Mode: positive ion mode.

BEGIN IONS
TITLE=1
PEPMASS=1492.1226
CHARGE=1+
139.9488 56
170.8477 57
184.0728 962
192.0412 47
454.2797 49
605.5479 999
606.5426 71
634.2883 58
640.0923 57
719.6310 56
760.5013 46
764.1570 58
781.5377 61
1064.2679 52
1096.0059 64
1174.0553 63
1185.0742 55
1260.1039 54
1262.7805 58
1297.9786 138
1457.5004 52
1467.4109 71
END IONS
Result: Tentative composition C82H161N2O16P2+. This ion alone may not settle the call. Retention 3518 s.

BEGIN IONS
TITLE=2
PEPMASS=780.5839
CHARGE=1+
388.3395 61
389.3456 43
390.2922 141
392.4291 47
393.3741 113
588.6680 66
600.6052 999 C41H78NO+
601.3264 49
602.7385 116
618.6654 623
639.7134 48
762.7549 54
END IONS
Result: Tentative composition C45H83NO7P+. Class: Glycerophospholipids. A better scan would help confirm this. Confidence 0.84. Retention 3519 s.

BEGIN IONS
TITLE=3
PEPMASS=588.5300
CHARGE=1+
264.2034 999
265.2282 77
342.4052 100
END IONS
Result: Composition C36H71NNaO3+; not identified further. This ion alone may not settle the call. Retention 3521 s.

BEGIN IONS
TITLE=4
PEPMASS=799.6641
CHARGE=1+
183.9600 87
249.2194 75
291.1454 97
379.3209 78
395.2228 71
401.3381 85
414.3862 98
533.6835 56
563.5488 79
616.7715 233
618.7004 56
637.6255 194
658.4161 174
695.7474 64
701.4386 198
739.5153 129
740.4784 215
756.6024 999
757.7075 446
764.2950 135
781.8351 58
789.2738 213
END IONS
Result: Tentative composition C46H92N2O6P+. A better scan would help confirm this. Some main peaks are unassigned, so the spectrum may be mixed. Retention 3523 s.

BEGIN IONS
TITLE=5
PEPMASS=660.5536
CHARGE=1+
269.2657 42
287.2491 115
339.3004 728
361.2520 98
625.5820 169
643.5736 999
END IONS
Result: Composition C41H74NO5+; not identified further. A better scan would help confirm this. Some main peaks are unassigned, so the spectrum may be mixed. Retention 3525 s.

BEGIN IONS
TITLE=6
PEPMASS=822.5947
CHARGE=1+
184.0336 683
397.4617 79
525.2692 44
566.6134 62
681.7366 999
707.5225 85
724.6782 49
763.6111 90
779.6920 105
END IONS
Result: Tentative composition C47H85NO8P+. A better scan would help confirm this. Retention 3525 s.

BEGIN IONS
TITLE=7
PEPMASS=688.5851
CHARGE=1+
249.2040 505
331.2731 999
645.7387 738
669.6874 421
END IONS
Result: Tentative composition C43H78NO5+. A better scan would help confirm this. Retention 3531 s.

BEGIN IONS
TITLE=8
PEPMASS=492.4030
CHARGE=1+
95.0851 281 C7H11+
106.8823 257
132.0202 253
133.8985 241
146.1159 266
149.0228 999 C8H5O3+
152.8673 293
161.0426 243
172.9205 289
228.2321 497 C14H30NO+
271.1661 224
287.3008 263
340.3117 243 C25H40+•
END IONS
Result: Tentative composition C30H54NO4+. Confidence 0.74. Retention 3534 s.

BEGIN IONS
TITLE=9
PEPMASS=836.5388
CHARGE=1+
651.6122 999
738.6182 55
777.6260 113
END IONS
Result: Composition C46H79NO10P+; not identified further. A better scan would help confirm this. Retention 3536 s.

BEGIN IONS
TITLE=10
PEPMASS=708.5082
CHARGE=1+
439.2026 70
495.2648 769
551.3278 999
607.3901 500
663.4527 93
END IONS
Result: Candidate ion formulas, none certain: C44H71NO4P+, score 0.18. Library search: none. Retention 3537 s.

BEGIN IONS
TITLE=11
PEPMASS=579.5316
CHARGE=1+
95.0854 479 C7H11+
97.1010 212 C7H13+
109.1010 351 C8H13+
111.1166 109 C8H15+
123.1165 218 C9H15+
125.1323 35 C9H17+
137.1321 100 C10H17+
151.1477 39 C11H19+
165.1630 27 C12H21+
221.2259 29 C16H29+
239.2364 135 C16H31O+
249.2568 24 C18H33+
267.2676 83 C18H35O+
297.2968 24
309.2986 24
579.5331 999 C37H71O4+ precursor
END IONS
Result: Tentative composition C37H71O4+. Retention 3540 s.

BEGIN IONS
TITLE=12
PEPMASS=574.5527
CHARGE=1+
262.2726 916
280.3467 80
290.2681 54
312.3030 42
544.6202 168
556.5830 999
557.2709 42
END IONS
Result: Composition C38H72NO2+; not identified further. A better scan would help confirm this. Some main peaks are unassigned, so the spectrum may be mixed. Retention 3542 s.

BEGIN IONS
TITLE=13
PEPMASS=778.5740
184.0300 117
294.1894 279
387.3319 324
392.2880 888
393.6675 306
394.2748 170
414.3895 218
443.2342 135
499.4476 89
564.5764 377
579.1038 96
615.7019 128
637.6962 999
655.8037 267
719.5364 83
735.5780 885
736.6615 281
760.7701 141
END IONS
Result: Tentative composition C45H81NO7P+. A better scan would help confirm this. Some main peaks are unassigned, so the spectrum may be mixed. Retention 3548 s.

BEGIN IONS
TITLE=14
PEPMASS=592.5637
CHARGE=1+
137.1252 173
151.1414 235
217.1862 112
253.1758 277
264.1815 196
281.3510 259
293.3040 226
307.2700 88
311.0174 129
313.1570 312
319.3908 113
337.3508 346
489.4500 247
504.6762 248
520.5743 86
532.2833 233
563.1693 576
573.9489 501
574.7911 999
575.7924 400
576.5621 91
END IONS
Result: Composition C38H74NO3+; not identified further. A better scan would help confirm this. Some main peaks are unassigned, so the spectrum may be mixed. Retention 3548 s.

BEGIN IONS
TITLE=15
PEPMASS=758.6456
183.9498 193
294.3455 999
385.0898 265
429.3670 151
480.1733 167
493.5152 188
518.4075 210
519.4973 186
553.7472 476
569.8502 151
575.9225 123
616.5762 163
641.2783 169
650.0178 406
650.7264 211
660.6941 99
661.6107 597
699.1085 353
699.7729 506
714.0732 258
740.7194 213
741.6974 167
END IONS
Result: Tentative composition C44H88NO8+. A better scan would help confirm this. Retention 3553 s.

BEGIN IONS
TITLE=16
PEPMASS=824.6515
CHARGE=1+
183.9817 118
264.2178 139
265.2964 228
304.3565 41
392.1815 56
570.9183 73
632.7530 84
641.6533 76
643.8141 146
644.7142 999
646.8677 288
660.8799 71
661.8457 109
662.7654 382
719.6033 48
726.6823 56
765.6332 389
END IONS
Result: Tentative composition C48H91NO7P+. A better scan would help confirm this. Retention 3554 s.

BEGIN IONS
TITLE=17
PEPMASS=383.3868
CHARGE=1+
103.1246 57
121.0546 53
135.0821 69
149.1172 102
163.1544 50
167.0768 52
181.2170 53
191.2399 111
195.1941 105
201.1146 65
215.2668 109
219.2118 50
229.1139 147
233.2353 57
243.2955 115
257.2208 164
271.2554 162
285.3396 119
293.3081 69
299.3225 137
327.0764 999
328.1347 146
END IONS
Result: Tentative composition C25H51O2+. A better scan would help confirm this. Some main peaks are unassigned, so the spectrum may be mixed. Retention 3558 s.

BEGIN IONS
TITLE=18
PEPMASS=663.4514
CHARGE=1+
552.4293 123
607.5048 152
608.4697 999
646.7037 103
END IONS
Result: Composition C42H64O4P+; not identified further. A better scan would help confirm this. Some main peaks are unassigned, so the spectrum may be mixed. Retention 3559 s.

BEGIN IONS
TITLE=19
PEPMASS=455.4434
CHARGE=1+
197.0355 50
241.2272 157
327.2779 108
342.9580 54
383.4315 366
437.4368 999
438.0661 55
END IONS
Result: Tentative composition C29H59O3+. Retention 3561 s.

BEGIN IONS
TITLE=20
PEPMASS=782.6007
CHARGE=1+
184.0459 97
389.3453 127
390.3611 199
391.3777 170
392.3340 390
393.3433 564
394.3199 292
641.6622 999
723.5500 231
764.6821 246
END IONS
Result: Tentative composition C45H85NO7P+. A better scan would help confirm this. Some main peaks are unassigned, so the spectrum may be mixed. Retention 3565 s.

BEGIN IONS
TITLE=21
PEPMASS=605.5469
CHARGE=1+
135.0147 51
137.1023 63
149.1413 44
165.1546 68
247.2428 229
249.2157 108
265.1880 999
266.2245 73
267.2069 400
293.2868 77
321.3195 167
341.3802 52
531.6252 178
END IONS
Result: Composition C39H73O4+; not identified further. A better scan would help confirm this. Retention 3566 s.

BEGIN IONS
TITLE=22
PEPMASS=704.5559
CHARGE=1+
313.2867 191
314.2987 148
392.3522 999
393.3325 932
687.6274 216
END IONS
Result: Composition C39H79NO7P+; not identified further. Retention 3571 s.

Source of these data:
Sample origin: Mus musculus
MS platform: LTQ Orbitrap Velos
Strain: C57BL/6J
Extract: MPLEx chloroform/methanol, lipid phase
Treatment: mock (PBS)
Time: 6 days
Method: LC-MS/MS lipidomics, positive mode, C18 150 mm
Material: brain cortex
Study: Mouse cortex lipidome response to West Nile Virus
Keywords: omics, lipidomics, WNV
Repository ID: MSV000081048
